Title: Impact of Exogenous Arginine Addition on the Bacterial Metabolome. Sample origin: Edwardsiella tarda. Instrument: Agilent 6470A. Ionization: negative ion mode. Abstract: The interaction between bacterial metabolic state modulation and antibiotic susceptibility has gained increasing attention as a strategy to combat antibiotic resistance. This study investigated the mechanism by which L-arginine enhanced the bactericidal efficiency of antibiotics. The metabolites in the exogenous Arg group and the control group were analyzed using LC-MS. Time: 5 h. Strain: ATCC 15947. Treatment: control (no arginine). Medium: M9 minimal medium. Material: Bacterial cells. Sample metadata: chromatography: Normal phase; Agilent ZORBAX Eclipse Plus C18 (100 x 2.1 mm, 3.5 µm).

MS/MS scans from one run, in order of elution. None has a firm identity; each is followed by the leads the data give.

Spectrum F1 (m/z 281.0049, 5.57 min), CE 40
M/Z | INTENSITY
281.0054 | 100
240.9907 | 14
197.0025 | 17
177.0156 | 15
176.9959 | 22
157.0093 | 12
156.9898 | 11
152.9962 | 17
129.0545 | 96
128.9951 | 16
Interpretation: Tentative composition C8H4F7O3-. Another ion of the same compound would help confirm this. The spectrum may be mixed.

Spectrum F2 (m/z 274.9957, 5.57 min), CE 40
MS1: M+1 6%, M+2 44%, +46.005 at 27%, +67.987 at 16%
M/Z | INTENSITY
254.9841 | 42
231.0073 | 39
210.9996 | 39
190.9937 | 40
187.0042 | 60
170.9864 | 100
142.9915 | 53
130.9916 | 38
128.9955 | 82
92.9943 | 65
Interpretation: Formula: undetermined. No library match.

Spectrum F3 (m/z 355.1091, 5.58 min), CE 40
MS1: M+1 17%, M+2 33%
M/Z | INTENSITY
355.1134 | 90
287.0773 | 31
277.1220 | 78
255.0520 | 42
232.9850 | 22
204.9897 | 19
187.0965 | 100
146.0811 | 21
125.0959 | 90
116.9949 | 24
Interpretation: Formula candidates: C13H24ClN2O5S-, score 0.11. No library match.

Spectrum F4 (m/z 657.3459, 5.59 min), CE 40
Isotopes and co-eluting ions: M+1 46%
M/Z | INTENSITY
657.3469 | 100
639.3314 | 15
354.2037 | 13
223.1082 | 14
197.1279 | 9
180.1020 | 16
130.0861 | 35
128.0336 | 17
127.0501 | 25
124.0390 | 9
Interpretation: Precursor loses H2O to 639.3314. Formula: undetermined. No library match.

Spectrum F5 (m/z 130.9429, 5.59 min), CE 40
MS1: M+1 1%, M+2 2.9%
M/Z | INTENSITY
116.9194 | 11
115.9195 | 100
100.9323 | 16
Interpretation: Likely inorganic or metal-containing ion. (p = 0.80)

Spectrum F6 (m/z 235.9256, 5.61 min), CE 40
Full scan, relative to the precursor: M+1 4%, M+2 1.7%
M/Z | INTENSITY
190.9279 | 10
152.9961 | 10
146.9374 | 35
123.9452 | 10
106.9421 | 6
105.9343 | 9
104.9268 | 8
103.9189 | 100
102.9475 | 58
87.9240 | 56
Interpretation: Likely inorganic or metal-containing ion. (p = 0.80)

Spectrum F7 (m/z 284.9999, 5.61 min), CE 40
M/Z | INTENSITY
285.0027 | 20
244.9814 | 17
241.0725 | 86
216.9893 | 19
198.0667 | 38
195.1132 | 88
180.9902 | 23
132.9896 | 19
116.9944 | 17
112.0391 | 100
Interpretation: Formula: undetermined. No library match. The spectrum may be mixed.

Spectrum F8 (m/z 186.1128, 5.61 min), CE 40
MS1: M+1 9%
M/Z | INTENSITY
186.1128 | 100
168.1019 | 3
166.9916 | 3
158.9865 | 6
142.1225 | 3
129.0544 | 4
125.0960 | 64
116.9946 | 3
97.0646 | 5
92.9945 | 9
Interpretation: C9H16NO3-; most likely C9H17NO3 as [M-H]-. No structure assigned. (p = 0.87).
Peaks: 97.0646 C6H9O- (loss of C3H7NO2) | 125.0960 C8H13O- (loss of CH3NO2) | 129.0544 C6H9O3- (loss of C3H7N) | 142.1225 C8H16NO- (loss of CO2) | 168.1019 C9H14NO2- (loss of H2O) | 186.1128 precursor

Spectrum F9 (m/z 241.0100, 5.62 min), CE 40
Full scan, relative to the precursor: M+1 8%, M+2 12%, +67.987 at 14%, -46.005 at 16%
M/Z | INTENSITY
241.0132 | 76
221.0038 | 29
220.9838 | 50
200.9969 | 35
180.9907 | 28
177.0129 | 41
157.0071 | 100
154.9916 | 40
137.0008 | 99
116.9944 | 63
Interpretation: Precursor loses HF to 221.0038. Formula: undetermined. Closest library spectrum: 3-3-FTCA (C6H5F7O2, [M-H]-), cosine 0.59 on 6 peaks; too weak to name it.

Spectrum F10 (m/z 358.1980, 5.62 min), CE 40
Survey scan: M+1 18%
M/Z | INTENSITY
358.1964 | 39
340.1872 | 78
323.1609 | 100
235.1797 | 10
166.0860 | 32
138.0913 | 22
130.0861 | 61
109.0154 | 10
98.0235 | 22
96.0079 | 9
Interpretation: Tentatively Asp-Ile-Leu, CCC(C)C(NC(=O)C(N)CC(=O)O)C(=O)NC(CC(C)C)C(=O)O or a related isomer (C16H29N3O6, [M-H]-). Class: Polypeptides. (p = 0.51).
Peaks: 96.0079 C4H2NO2- | 98.0235 C4H4NO2- | 130.0861 C6H12NO2- | 138.0913 C8H12NO- | 166.0860 C9H12NO2- | 235.1797 C14H23N2O- | 323.1609 C16H23N2O5- (loss of H2O + NH3) | 340.1872 C16H26N3O5- (loss of H2O) | 358.1964 precursor
Structure candidates for C16H29N3O6 [M-H]-, most likely first: Asp-Ile-Leu, CCC(C)C(NC(=O)C(N)CC(=O)O)C(=O)NC(CC(C)C)C(=O)O (8%) | Asp-Ile-Ile, CCC(C)C(NC(=O)C(NC(=O)C(N)CC(=O)O)C(C)CC)C(=O)O (6%) | Asp-Leu-Ile, CCC(C)C(NC(=O)C(CC(C)C)NC(=O)C(N)CC(=O)O)C(=O)O (6%) | not listed (80%)

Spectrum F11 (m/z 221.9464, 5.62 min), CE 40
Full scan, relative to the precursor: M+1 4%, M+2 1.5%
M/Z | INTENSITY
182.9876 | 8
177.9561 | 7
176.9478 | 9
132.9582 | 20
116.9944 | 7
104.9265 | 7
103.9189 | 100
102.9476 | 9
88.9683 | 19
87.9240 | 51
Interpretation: Likely inorganic or metal-containing ion. (p = 0.80)

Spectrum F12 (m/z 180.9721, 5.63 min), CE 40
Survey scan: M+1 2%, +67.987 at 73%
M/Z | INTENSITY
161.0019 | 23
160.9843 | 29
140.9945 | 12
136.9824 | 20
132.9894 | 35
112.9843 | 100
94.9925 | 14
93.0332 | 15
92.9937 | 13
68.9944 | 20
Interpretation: Precursor loses CO2 to 136.9824. Formula: undetermined. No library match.

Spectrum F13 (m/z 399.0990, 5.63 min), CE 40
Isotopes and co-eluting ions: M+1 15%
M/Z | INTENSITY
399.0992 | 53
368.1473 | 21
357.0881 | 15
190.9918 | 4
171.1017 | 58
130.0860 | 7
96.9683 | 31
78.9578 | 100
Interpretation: C13H24N2O8PS-; most likely C13H25N2O8PS as [M-H]-. No structure assigned. Class: Carboxylic acids and derivatives. This scan alone may not settle the call. (p = 0.91).
Peaks: 78.9578 O3P- | 96.9683 H2O4P- | 130.0860 C6H12NO2- | 171.1017 C9H15O3- | 357.0881 C11H22N2O7PS- (loss of C2H2O) | 399.0992 precursor
Structure candidates for C13H25N2O8PS [M-H]-, most likely first: S-acetylphosphopantotheine, CC(=O)SCCNC(=O)CCNC(=O)C(O)C(C)(C)COP(=O)(O)O (41%) | not listed (59%)

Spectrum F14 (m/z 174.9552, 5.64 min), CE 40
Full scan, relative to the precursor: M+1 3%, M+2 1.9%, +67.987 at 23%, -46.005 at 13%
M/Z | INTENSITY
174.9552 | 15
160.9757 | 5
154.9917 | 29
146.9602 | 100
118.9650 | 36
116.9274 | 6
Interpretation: Likely inorganic or metal-containing ion. (p = 0.80)

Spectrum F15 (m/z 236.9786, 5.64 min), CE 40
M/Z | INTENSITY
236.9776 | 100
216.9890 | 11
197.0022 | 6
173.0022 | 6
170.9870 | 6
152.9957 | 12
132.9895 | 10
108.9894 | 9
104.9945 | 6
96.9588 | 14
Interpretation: Tentative composition C6F7O2-. Another ion of the same compound would help confirm this. The spectrum may be mixed.

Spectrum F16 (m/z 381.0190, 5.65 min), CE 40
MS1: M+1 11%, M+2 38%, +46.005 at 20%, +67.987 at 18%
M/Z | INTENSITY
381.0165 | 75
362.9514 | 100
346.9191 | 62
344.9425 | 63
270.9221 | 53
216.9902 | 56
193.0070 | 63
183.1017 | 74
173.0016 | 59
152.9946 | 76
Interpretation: Formula: undetermined. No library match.

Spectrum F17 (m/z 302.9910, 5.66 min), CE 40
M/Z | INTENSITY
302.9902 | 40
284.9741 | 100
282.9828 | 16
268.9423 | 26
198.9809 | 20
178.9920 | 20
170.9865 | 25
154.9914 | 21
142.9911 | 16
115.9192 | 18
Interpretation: Formula: undetermined. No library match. The spectrum may be mixed.

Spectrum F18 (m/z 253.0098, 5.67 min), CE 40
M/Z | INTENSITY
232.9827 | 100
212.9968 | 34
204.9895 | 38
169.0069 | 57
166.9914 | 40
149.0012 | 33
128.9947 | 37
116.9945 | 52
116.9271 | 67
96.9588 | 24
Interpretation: Composition C7H4F7O2-; not identified further. (p = 0.97) The spectrum may be mixed.
Peaks: 116.9945 C5F3- | 149.0012 C6HF4- | 166.9914 C6F5- (loss of CH4F2O2) | 169.0069 C6H2F5- (loss of CH2F2O2) | 204.9895 C6F7- (loss of CH4O2)

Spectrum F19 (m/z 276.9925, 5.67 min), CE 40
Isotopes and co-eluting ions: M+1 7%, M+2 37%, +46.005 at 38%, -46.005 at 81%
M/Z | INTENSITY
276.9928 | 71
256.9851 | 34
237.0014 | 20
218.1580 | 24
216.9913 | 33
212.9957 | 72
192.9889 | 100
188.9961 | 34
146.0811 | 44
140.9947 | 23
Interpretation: Tentative composition C8H3F6O4-. Another ion of the same compound would help confirm this. (p = 0.73).
Peaks: 212.9957 C7H2F5O2- (loss of CHFO2) | 216.9913 C6H2F5O3- (loss of C2HFO) | 256.9851 C8H2F5O4- (loss of HF) | 276.9928 precursor

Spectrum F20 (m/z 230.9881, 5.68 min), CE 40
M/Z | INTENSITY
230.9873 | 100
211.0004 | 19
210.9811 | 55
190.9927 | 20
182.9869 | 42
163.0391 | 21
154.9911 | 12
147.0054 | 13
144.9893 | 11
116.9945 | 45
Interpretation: Tentative composition C7HF6O2-. This scan alone may not settle the call. (p = 0.82) The spectrum may be mixed.
Peaks: 116.9945 C5F3- | 154.9911 C5F5- (loss of C2HFO2) | 210.9811 C7F5O2- (loss of HF) | 230.9873 precursor

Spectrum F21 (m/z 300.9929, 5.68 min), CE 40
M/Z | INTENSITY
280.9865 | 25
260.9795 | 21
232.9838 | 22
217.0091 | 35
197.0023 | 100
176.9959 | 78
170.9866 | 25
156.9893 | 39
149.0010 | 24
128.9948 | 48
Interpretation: Likely metal adduct ion. (p = 0.53) The spectrum may be mixed.

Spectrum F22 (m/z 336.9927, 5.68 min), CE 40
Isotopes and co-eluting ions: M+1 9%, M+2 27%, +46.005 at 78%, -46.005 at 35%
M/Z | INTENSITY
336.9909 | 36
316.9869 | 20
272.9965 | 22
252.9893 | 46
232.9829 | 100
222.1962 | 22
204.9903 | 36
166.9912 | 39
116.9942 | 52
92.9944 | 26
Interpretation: Tentative composition C8H5F7NaO5-. Another ion of the same compound would help confirm this. (p = 0.75).
Peaks: 204.9903 C3H3F5NaO3- | 272.9965 C7H4F6NaO3- (loss of CHFO2) | 316.9869 C8H4F6NaO5- (loss of HF) | 336.9909 precursor

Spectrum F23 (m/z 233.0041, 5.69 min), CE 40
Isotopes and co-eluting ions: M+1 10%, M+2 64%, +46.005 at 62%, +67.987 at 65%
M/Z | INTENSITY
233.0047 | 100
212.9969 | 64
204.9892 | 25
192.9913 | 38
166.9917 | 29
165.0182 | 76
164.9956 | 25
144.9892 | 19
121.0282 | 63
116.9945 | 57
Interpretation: Tentative composition C7H3F6O2-. Another ion of the same compound would help confirm this.

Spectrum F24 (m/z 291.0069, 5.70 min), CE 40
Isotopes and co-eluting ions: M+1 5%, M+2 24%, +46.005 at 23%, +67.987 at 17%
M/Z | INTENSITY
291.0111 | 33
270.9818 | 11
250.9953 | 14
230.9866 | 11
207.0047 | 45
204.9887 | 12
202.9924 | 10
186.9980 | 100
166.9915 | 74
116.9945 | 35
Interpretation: Tentative composition C7H6F6NaO4-. Another ion of the same compound would help confirm this. (p = 0.87).
Peaks: 166.9915 C6F5- | 207.0047 C6H4F4NaO2- (loss of CH2F2O2) | 230.9866 C7HF6O2- (loss of H5NaO2)

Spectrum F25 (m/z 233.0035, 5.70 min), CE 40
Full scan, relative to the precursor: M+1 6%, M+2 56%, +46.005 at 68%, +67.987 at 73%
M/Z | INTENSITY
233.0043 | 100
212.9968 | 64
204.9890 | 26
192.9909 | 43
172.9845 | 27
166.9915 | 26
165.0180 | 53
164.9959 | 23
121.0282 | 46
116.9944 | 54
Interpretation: Tentative composition C7H3F6O2-. Another ion of the same compound would help confirm this.

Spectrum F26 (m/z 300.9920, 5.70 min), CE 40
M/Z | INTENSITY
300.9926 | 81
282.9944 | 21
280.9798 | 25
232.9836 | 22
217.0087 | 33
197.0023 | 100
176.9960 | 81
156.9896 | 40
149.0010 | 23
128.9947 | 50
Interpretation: Likely metal adduct ion. (p = 0.53) The spectrum may be mixed.

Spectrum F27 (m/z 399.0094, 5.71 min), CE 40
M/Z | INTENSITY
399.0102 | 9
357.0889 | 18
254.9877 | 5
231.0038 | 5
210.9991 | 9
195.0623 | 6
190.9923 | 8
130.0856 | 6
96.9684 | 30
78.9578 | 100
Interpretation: Formula candidates: C11H16N2O8PS2-, score 0.10. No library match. The spectrum may be mixed.

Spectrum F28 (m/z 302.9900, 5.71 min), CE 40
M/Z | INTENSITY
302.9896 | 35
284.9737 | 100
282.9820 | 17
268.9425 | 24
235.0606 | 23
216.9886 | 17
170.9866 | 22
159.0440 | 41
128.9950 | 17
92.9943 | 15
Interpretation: Formula: undetermined. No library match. The spectrum may be mixed.

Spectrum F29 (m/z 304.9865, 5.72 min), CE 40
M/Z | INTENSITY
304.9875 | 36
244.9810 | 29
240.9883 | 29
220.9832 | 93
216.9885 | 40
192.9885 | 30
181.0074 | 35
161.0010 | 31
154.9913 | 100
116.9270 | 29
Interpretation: Tentative composition C7H4F6NaO5-. Another ion of the same compound would help confirm this. (p = 0.76) The spectrum may be mixed.
Peaks: 154.9913 C5H2F2NaO2- | 181.0074 C4H3F6O- | 192.9885 C5H2F4NaO2- | 240.9883 C6H3F5NaO3- (loss of CHFO2) | 304.9875 precursor

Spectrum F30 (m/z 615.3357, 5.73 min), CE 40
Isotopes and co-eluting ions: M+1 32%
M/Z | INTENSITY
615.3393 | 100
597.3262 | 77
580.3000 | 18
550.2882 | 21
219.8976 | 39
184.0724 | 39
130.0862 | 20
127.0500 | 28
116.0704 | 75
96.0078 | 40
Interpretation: Formula: undetermined. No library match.

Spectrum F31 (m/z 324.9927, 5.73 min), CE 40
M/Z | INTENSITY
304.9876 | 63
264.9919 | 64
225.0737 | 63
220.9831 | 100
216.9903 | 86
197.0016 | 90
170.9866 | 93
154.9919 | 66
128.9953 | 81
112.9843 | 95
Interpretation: Tentative composition C7H5F7NaO5-. Another ion of the same compound would help confirm this. (p = 0.56) The spectrum may be mixed.

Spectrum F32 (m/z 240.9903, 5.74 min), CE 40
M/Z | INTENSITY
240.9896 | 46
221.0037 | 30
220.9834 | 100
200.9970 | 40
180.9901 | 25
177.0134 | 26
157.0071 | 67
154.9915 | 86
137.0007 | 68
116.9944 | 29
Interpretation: Tentative composition C8H2F5O3-. (p = 0.73) The spectrum may be mixed.
Peaks: 116.9944 C5F3- | 137.0007 C5HF4- | 154.9915 C5F5- (loss of C3H2O3) | 157.0071 C5H2F5- (loss of C3O3) | 180.9901 C6HF4O2- (loss of C2HFO) | 240.9896 precursor

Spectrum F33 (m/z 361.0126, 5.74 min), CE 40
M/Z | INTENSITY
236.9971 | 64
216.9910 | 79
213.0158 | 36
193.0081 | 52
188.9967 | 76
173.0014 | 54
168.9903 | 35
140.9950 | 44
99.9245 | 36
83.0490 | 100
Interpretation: Formula: undetermined. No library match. The spectrum may be mixed.

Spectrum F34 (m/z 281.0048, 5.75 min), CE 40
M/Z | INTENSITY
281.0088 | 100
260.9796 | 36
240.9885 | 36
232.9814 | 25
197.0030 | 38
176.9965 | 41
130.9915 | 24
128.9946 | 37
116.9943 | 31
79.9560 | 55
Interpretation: Tentative composition C8H4F7O3-. Another ion of the same compound would help confirm this. (p = 0.84) The spectrum may be mixed.
Peaks: 116.9943 C5F3-
